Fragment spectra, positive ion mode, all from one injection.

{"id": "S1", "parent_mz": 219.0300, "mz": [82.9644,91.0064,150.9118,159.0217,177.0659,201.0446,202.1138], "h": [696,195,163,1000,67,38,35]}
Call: Likely inorganic or metal-containing ion. A better scan would help confirm this. Retention 107 s.

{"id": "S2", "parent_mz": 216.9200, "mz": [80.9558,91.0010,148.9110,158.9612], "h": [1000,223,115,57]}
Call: Likely inorganic or metal-containing ion. A better scan would help confirm this. Retention 108 s.

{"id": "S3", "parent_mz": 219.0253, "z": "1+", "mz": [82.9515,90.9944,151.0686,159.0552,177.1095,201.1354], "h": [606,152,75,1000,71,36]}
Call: Likely inorganic or metal-containing ion. A better scan would help confirm this. Retention 108 s.

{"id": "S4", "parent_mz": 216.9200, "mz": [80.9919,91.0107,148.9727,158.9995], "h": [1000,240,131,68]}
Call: Likely inorganic or metal-containing ion. A better scan would help confirm this. Retention 108 s.

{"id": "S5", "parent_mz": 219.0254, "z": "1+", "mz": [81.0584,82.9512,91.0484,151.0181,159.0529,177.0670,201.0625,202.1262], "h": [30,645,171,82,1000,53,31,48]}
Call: Likely inorganic or metal-containing ion. A better scan would help confirm this. Retention 109 s.

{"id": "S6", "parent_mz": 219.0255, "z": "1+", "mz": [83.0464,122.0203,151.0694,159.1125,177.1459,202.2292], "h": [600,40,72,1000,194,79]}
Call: Likely inorganic or metal-containing ion. A better scan would help confirm this. Retention 110 s.

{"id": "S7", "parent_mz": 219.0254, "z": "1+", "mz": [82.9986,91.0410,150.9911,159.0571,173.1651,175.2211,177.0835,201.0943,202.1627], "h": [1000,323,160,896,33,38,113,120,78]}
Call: Likely inorganic or metal-containing ion. A better scan would help confirm this. Retention 111 s.

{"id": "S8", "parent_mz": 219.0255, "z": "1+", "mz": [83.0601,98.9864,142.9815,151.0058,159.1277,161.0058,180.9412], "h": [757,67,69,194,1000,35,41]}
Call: Likely inorganic or metal-containing ion. A better scan would help confirm this. Retention 112 s.

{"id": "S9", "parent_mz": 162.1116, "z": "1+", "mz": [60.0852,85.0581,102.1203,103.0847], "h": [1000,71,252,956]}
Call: Ion formula probably C7H16NO3+. A better scan would help confirm this. Some main peaks are unassigned, so the spectrum may be mixed. Retention 113 s.

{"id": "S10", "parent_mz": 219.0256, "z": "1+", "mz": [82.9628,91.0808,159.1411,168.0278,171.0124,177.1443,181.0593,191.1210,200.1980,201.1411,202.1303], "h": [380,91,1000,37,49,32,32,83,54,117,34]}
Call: Likely inorganic or metal-containing ion. A better scan would help confirm this. Retention 113 s.

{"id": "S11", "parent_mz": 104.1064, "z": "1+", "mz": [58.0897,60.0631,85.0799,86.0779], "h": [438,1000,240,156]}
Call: Ion formula probably C5H14NO+. Some main peaks are unassigned, so the spectrum may be mixed. Retention 113 s.

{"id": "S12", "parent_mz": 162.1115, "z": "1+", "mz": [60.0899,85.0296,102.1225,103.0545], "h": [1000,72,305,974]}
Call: Ion formula C7H16NO3+; adduct and structure open. A better scan would help confirm this. Some main peaks are unassigned, so the spectrum may be mixed. Retention 113 s.

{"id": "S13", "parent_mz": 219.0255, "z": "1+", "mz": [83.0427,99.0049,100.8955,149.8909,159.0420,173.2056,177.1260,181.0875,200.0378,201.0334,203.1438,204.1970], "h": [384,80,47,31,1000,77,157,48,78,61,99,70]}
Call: Likely inorganic or metal-containing ion. A better scan would help confirm this. Retention 114 s.

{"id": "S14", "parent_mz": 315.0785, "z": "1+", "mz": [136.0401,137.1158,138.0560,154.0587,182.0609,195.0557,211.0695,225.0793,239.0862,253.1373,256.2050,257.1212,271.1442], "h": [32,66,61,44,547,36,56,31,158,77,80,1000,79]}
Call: Ion formula probably C10H16N2NaO8+. A better scan would help confirm this. Some main peaks are unassigned, so the spectrum may be mixed. Retention 114 s.

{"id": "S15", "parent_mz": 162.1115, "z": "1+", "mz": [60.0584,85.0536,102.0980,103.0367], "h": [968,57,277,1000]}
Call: Ion formula probably C7H16NO3+. A better scan would help confirm this. Some main peaks are unassigned, so the spectrum may be mixed. Retention 114 s.

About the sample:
Organism or sample type: Homo sapiens
MS platform: LTQ Orbitrap Velos (Thermo Scientific)
Material: maternal plasma
Study: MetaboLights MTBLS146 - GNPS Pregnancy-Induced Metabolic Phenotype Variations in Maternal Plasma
